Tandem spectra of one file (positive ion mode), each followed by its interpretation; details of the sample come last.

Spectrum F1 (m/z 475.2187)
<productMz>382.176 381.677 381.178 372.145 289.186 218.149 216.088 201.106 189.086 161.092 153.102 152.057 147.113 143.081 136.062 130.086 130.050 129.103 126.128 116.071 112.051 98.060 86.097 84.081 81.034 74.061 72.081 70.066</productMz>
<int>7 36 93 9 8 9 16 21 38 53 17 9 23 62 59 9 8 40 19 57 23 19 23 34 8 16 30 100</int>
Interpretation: Small ions: 161.092 C6H13N2O3+, 130.086 C6H12NO2+, 130.050 C5H8NO3+, 129.103 C6H13N2O+, 126.128 C8H16N+, 116.071 C5H10NO2+, 112.051 C4H6N3O+, 98.060 C5H8NO+, 86.097 C5H12N+, 84.081 C5H10N+, 81.034 C5H5O+, 74.061 C3H8NO+, 72.081 C4H10N+, 70.066 C4H8N+. Commonly read as 86.097 (leucine or isoleucine immonium), 84.081 (lysine or pipecolate immonium), 70.066 (proline immonium), though other structures fit. Observed at 5.9 min.

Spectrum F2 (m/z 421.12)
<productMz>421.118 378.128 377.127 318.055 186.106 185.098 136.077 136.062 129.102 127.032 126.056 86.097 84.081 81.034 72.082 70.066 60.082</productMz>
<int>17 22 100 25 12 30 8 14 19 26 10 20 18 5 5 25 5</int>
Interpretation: Small ions: 136.077 C8H10NO+, 136.062 C5H6N5+, 126.056 C6H8NO2+, 86.097 C5H12N+, 84.081 C5H10N+, 70.066 C4H8N+. Commonly read as 86.097 (leucine or isoleucine immonium), 84.081 (lysine or pipecolate immonium), 70.066 (proline immonium), though other structures fit. Observed at 5.9 min.

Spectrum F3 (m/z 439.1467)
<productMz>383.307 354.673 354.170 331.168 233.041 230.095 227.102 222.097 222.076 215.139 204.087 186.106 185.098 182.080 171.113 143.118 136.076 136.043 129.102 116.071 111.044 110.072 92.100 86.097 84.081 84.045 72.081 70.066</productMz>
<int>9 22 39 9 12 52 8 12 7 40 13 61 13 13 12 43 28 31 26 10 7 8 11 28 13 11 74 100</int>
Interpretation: Small ions: 171.113 C8H15N2O2+, 136.076 C8H10NO+, 116.071 C5H10NO2+, 111.044 C6H7O2+, 110.072 C5H8N3+, 86.097 C5H12N+, 84.081 C5H10N+, 84.045 C4H6NO+, 72.081 C4H10N+, 70.066 C4H8N+. Commonly read as 136.076 (tyrosine immonium), 86.097 (leucine or isoleucine immonium), 70.066 (proline immonium), though other structures fit. Observed at 5.9 min.

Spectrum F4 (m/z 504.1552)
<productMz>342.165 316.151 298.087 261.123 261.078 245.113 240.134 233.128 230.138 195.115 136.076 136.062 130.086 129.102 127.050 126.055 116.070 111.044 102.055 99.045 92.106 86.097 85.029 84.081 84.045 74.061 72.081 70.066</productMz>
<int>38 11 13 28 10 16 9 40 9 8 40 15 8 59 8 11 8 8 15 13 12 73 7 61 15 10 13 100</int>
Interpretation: Small ions: 136.076 C8H10NO+, 136.062 C5H6N5+, 130.086 C6H12NO2+, 129.102 C6H13N2O+, 127.050 C5H7N2O2+, 126.055 C6H8NO2+, 111.044 C6H7O2+, 102.055 C4H8NO2+, 99.045 C5H7O2+, 86.097 C5H12N+, 85.029 C4H5O2+, 84.081 C5H10N+, 84.045 C4H6NO+, 74.061 C3H8NO+, 72.081 C4H10N+, 70.066 C4H8N+. Commonly read as 136.076 (tyrosine immonium), 86.097 (leucine or isoleucine immonium), 84.081 (lysine or pipecolate immonium), though other structures fit. Observed at 5.9 min.

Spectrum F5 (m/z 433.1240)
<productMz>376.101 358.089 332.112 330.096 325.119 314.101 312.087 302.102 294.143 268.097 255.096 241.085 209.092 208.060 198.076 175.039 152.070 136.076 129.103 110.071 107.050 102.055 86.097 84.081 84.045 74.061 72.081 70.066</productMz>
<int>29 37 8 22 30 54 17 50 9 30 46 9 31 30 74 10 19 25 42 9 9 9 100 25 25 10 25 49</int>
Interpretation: Small ions: 136.076 C8H10NO+, 129.103 C6H13N2O+, 110.071 C5H8N3+, 107.050 C7H7O+, 102.055 C4H8NO2+, 86.097 C5H12N+, 84.081 C5H10N+, 84.045 C4H6NO+, 74.061 C3H8NO+, 72.081 C4H10N+, 70.066 C4H8N+. Commonly read as 136.076 (tyrosine immonium), 86.097 (leucine or isoleucine immonium), 84.081 (lysine or pipecolate immonium), though other structures fit. Observed at 6.0 min.

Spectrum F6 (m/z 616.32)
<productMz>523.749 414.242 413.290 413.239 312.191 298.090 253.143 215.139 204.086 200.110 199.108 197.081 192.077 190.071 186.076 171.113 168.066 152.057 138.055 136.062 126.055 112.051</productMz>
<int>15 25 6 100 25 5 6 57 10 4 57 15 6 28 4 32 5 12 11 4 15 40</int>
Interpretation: Small ions: 126.055 C6H8NO2+, 112.051 C4H6N3O+. Observed at 6.0 min.

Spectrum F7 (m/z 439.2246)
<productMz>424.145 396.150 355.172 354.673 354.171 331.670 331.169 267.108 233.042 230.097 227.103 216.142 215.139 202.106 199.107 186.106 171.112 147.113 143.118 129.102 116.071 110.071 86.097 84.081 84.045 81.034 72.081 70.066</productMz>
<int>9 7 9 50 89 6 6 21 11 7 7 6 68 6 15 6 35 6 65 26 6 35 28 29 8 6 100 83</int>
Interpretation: Small ions: 129.102 C6H13N2O+, 116.071 C5H10NO2+, 110.071 C5H8N3+, 86.097 C5H12N+, 84.081 C5H10N+, 84.045 C4H6NO+, 81.034 C5H5O+, 72.081 C4H10N+, 70.066 C4H8N+. Commonly read as 110.071 (histidine immonium), 86.097 (leucine or isoleucine immonium), 84.081 (lysine or pipecolate immonium), though other structures fit. Observed at 6.0 min.

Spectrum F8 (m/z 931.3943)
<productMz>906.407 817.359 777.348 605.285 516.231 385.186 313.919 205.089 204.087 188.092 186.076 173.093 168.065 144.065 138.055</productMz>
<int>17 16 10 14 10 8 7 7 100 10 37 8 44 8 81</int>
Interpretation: Small ions: 173.093 C7H13N2O3+, 138.055 C7H8NO2+. Observed at 6.0 min.

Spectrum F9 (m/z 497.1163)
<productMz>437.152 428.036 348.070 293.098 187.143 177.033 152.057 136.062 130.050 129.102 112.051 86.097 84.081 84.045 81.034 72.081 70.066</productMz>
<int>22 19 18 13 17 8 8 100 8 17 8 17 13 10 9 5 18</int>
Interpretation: Small ions: 136.062 C5H6N5+, 129.102 C6H13N2O+, 112.051 C4H6N3O+, 86.097 C5H12N+, 84.081 C5H10N+, 84.045 C4H6NO+, 81.034 C5H5O+, 70.066 C4H8N+. Commonly read as 136.062 (protonated adenine), 86.097 (leucine or isoleucine immonium), 70.066 (proline immonium), though other structures fit. Observed at 6.0 min.

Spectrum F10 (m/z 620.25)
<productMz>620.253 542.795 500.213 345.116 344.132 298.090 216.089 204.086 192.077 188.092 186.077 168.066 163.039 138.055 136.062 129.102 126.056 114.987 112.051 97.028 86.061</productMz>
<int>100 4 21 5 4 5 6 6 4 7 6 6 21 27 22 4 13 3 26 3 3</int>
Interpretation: Small ions: 168.066 C8H10NO3+, 138.055 C7H8NO2+, 136.062 C5H6N5+, 129.102 C6H13N2O+, 126.056 C6H8NO2+, 112.051 C4H6N3O+, 97.028 C5H5O2+, 86.061 C4H8NO+. Commonly read as 136.062 (protonated adenine), though other structures fit. Observed at 6.0 min.

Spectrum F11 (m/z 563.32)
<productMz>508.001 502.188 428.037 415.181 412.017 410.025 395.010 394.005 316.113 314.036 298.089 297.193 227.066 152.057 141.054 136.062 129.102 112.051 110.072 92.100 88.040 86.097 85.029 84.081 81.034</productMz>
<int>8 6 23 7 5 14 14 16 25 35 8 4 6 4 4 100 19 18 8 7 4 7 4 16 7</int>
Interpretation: Small ions: 129.102 C6H13N2O+, 112.051 C4H6N3O+, 110.072 C5H8N3+, 86.097 C5H12N+, 84.081 C5H10N+, 81.034 C5H5O+. Commonly read as 84.081 (lysine or pipecolate immonium), though other structures fit. Observed at 6.0 min.

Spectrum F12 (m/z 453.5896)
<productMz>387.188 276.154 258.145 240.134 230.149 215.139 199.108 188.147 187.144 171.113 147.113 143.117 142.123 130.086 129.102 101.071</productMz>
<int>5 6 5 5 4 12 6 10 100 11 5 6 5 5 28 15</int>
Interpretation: Small ions: 129.102 C6H13N2O+, 101.071 C4H9N2O+. Observed at 6.0 min.

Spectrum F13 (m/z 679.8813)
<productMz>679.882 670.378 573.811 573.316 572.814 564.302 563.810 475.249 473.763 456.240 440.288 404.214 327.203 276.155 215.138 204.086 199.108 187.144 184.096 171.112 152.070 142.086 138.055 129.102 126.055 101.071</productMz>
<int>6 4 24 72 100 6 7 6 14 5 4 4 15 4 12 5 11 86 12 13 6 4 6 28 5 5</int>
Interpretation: Small ions: 138.055 C7H8NO2+, 129.102 C6H13N2O+, 126.055 C6H8NO2+. Observed at 6.1 min.

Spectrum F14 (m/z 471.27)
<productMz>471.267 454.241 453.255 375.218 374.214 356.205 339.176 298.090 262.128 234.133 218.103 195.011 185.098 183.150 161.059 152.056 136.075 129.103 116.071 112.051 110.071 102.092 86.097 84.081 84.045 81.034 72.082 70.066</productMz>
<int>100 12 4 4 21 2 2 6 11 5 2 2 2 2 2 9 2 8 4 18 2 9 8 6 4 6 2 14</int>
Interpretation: Small ions: 129.103 C6H13N2O+, 116.071 C5H10NO2+, 112.051 C4H6N3O+, 110.071 C5H8N3+, 102.092 C5H12NO+, 86.097 C5H12N+, 84.081 C5H10N+, 84.045 C4H6NO+, 81.034 C5H5O+, 72.082 C4H10N+, 70.066 C4H8N+. Commonly read as 86.097 (leucine or isoleucine immonium), 84.081 (lysine or pipecolate immonium), 84.045 (glutamate or glutamine fragment), though other structures fit. Observed at 6.1 min.

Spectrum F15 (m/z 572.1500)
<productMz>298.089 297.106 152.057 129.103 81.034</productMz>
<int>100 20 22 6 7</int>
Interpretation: Small ions: 129.103 C6H13N2O+, 81.034 C5H5O+. Observed at 6.1 min.

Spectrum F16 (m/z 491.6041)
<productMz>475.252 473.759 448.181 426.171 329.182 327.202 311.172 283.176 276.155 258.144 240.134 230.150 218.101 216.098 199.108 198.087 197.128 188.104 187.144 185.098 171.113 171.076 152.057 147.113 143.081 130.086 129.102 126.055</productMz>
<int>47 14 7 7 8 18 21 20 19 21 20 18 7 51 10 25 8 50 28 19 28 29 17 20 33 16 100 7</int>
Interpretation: Small ions: 147.113 C6H15N2O2+, 130.086 C6H12NO2+, 129.102 C6H13N2O+, 126.055 C6H8NO2+. Observed at 6.1 min.

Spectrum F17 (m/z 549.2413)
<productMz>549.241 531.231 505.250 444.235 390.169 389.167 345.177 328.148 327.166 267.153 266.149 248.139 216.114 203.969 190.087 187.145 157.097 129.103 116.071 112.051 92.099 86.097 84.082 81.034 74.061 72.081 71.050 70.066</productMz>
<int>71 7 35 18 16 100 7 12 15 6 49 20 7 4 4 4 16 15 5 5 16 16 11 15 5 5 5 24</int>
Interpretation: Small ions: 129.103 C6H13N2O+, 116.071 C5H10NO2+, 86.097 C5H12N+, 81.034 C5H5O+, 74.061 C3H8NO+, 72.081 C4H10N+, 70.066 C4H8N+. Commonly read as 86.097 (leucine or isoleucine immonium), 70.066 (proline immonium), though other structures fit. Observed at 6.1 min.

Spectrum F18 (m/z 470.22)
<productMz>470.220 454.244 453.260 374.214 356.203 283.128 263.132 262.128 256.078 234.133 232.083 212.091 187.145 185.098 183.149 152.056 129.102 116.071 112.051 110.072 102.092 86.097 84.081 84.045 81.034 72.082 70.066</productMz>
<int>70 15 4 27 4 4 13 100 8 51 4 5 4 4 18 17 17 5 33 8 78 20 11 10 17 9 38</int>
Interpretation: Small ions: 112.051 C4H6N3O+, 110.072 C5H8N3+, 102.092 C5H12NO+, 86.097 C5H12N+, 84.081 C5H10N+, 84.045 C4H6NO+, 81.034 C5H5O+, 70.066 C4H8N+. Commonly read as 86.097 (leucine or isoleucine immonium), 70.066 (proline immonium), though other structures fit. Observed at 6.1 min.

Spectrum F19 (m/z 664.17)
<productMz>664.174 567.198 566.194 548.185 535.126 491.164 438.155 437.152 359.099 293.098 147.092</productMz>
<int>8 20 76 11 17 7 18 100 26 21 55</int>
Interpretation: Small ions: 147.092 C9H11N2+. Observed at 6.1 min.

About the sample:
Organism or sample type: Theonella swinhoei
MS platform: Q Exactive
Preparation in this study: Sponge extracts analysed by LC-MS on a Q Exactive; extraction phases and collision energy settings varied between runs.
Run details: material: sponge tissue
Project: Theonella swinhoei (white chemotype)
